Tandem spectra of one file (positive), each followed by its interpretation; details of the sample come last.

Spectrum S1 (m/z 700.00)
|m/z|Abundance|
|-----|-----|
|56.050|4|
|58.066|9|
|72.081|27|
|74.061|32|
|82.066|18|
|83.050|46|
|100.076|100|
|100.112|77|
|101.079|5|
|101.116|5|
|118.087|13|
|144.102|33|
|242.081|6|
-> Low-mass fragments fit 144.102 C7H14NO2+, 118.087 C5H12NO2+, 100.112 C6H14N+, 100.076 C5H10NO+, 83.050 C5H7O+, 82.066 C5H8N+, 74.061 C3H8NO+, 72.081 C4H10N+. No confident formula. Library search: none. tR 39 s.

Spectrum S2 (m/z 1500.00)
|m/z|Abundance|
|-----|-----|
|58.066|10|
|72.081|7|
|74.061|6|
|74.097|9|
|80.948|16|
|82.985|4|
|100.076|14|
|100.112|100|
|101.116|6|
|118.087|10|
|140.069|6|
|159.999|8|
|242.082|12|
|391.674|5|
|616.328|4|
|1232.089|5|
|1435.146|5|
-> Low-mass fragments fit 118.087 C5H12NO2+, 100.112 C6H14N+, 100.076 C5H10NO+, 74.097 C4H12N+, 74.061 C3H8NO+, 72.081 C4H10N+. No confident formula. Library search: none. tR 40 s.

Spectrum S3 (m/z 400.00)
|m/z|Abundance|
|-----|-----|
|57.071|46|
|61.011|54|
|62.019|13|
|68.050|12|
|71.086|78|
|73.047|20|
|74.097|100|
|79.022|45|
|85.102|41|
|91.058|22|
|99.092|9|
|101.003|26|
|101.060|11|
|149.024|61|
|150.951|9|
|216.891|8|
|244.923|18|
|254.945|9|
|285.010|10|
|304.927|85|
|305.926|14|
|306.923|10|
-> Low-mass fragments fit 101.060 C5H9O2+, 99.092 C5H11N2+, 85.102 C6H13+, 74.097 C4H12N+, 71.086 C5H11+, 68.050 C4H6N+. No confident formula. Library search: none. tR 50 s.

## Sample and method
MS platform: Q Exactive HF
Study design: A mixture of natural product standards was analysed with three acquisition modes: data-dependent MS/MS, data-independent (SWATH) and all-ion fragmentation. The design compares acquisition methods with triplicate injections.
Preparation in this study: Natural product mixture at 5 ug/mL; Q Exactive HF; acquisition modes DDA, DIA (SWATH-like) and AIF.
Method: data-independent acquisition (DIA/SWATH), Q Exactive HF
Material: mixture of natural product standards
Run type: standard
Dose: 5 ug/mL
Dataset: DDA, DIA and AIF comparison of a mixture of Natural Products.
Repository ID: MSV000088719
